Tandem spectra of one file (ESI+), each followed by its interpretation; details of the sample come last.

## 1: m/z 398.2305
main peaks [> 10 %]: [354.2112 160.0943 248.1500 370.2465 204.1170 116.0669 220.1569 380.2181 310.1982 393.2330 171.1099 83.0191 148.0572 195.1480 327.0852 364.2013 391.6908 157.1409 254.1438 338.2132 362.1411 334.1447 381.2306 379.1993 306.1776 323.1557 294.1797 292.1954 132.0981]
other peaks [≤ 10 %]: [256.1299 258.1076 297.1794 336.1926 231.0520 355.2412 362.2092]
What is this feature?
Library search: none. Formula: undetermined. Mass differences fit H2O to 380.2181, C8H13NO5 to 195.1480. Elutes at 142 s.

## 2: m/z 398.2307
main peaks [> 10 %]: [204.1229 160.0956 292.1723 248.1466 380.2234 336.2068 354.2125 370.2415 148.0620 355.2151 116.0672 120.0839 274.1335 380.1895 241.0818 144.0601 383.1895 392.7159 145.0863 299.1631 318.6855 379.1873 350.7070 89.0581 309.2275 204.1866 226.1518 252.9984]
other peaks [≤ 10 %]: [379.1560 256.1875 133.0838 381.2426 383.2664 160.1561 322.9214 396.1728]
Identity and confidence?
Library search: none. Formula: undetermined. Small ions: 160.1561 C6H18N5+, 89.0581 C4H9O2+. Elutes at 143 s.

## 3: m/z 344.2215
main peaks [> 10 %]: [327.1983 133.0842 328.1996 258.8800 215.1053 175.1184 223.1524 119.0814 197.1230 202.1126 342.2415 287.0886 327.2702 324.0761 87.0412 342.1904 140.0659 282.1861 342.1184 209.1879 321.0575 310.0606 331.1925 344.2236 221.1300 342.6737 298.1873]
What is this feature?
Tentative composition C21H30NO3+. Much of the strong signal is not assigned to this ion. Elutes at 144 s.

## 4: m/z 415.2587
main peaks [> 10 %]: [371.2256 [C16H35O9+ loss of C2H4O] 398.2332 204.1170 292.1787 372.2298 371.2645 133.0877 [C6H13O3+]]
other peaks [≤ 10 %]: [177.1110 [C8H17O4+] 401.2360 [C17H37O10+ loss of CH2] 399.2308 86.0985 205.1264 396.6555 407.2320 268.1214 167.0913 [C6H15O5+] 228.1069 249.1541 293.1556 413.7202 215.1426 [C15H19O+] 103.0373 [C4H7O3+] 284.1819 203.0639 91.0659 380.2273 239.1053 201.1169 329.2001 246.1552 299.1736 229.0530 384.1745 211.1065 290.1664 371.0640]
What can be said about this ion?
[M+H]+ of C18H38O10; best candidate, uncertain: Nonaethylene glycol, OCCOCCOCCOCCOCCOCCOCCOCCOCCO. This scan alone may not settle the call. Elutes at 145 s.
Structure candidates for C18H38O10 [M+H]+, most likely first: Nonaethylene glycol, OCCOCCOCCOCCOCCOCCOCCOCCOCCO: 0.61; OCCOCCOCCOCC(COCCO)COCCOCCOCCO: 0.05; OCCOCCOCCOCCOCCOCC(O)CCC(CO)(CO)CO: 0.03; other: 0.31

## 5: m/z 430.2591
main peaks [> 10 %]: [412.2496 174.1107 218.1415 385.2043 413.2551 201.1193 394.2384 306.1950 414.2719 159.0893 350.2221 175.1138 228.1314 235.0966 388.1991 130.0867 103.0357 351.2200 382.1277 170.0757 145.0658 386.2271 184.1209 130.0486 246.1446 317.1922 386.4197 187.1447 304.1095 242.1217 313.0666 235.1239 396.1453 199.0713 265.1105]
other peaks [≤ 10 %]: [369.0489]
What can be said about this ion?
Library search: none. Formula: undetermined. Mass differences fit H2O to 412.2496, 2 H2O to 394.2384, C2H7N to 385.2043. Elutes at 148 s.

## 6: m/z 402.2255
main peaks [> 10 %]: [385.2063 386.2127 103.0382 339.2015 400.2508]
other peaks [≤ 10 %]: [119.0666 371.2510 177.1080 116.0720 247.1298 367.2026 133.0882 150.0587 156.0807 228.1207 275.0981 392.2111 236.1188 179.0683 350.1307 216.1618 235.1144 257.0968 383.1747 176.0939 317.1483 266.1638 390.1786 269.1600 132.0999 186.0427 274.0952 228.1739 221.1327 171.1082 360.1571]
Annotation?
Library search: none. Formula: undetermined. Small ions: 116.0720 C5H10NO2+, 103.0382 C4H7O3+. Elutes at 149 s.

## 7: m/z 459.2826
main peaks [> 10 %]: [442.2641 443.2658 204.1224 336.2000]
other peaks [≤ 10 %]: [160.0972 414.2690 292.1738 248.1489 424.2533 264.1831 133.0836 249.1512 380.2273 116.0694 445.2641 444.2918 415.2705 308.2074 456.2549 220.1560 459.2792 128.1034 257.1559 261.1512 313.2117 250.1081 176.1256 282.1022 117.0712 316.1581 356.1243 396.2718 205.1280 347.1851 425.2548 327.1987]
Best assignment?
Tentative composition C20H43O11+. This scan alone may not settle the call. Much of the strong signal is not assigned to this ion. Elutes at 151 s.

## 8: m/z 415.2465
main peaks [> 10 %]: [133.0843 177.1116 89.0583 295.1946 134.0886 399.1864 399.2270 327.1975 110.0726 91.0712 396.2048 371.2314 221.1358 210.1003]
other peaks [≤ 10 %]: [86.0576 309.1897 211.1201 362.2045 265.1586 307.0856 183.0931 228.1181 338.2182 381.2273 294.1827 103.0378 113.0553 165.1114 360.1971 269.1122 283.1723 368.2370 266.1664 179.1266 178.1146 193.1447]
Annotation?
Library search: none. Formula: undetermined. Small ions: 103.0378 C4H7O3+, 89.0583 C4H9O2+. Elutes at 153 s.

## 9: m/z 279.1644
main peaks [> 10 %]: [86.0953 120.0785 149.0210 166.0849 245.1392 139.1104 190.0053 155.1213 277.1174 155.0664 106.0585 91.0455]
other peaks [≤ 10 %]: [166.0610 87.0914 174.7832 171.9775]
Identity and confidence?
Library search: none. Formula: undetermined. Small ions: 87.0914 C4H11N2+, 86.0953 C5H12N+. Elutes at 155 s.

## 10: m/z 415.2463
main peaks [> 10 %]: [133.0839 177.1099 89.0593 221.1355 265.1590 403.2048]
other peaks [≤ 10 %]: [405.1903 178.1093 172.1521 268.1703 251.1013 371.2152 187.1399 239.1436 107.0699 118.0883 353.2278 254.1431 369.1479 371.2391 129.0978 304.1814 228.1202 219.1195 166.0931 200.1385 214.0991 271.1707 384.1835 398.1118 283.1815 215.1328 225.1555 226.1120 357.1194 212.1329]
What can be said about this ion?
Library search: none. Formula: undetermined. Small ions: 107.0699 C4H11O3+, 89.0593 C4H9O2+. Elutes at 157 s.

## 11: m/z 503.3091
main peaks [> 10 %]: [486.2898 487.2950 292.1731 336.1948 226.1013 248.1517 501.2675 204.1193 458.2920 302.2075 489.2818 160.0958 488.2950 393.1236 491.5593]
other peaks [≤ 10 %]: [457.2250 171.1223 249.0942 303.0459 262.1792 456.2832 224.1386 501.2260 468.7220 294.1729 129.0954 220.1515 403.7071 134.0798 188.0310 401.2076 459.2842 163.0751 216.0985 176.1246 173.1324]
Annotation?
Tentative composition C22H47O12+. This scan alone may not settle the call. Much of the strong signal is not assigned to this ion. Elutes at 159 s.

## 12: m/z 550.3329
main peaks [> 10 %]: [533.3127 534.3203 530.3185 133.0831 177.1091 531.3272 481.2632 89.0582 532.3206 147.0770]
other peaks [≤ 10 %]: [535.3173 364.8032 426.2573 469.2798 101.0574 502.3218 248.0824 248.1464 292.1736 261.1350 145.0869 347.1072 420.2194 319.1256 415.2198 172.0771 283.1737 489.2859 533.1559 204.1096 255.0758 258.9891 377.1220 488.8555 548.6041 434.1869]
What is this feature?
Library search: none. Formula: undetermined. Mass differences fit H2O to 532.3206. Small ions: 89.0582 C4H9O2+. Elutes at 161 s.

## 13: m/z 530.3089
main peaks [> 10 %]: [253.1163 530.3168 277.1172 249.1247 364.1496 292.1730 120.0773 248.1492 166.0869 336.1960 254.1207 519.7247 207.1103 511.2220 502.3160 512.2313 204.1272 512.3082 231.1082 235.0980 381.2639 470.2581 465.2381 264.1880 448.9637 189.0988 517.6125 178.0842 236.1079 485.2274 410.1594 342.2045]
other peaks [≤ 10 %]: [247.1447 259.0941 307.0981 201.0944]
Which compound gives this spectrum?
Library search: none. Formula candidates: C30H44NO7+, score 0.20. Mass differences fit CO to 502.3160. Elutes at 165 s.

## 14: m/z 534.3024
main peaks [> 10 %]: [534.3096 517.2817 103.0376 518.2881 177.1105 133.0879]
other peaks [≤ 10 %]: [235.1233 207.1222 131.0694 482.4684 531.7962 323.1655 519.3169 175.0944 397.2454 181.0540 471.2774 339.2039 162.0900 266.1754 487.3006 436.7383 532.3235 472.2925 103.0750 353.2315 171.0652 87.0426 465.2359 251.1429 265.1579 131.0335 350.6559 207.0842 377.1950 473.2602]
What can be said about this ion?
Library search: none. Formula: undetermined. Small ions: 103.0376 C4H7O3+, 87.0426 C4H7O2+. Elutes at 169 s.

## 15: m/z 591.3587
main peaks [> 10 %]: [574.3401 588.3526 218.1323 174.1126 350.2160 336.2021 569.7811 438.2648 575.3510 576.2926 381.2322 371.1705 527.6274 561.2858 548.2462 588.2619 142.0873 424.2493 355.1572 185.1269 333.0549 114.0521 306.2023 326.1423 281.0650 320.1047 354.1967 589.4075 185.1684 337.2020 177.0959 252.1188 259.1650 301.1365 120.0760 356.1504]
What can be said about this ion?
Tentative composition C26H55O14+. This scan alone may not settle the call. Much of the strong signal is not assigned to this ion. Elutes at 170 s.

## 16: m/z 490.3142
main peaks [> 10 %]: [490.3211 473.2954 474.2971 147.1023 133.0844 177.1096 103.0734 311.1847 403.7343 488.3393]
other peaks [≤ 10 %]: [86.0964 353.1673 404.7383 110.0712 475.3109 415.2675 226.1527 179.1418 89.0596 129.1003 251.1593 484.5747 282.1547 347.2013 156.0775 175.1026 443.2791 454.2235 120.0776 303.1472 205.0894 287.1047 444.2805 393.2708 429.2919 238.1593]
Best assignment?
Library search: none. Formula: undetermined. Small ions: 89.0596 C4H9O2+, 86.0964 C5H12N+. Elutes at 179 s.

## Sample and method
Organism or sample type: Homo sapiens
Instrument: maXis
Preparation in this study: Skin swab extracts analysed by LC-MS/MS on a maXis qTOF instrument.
Sample metadata: material: skin swab extract
Project: skin swabs
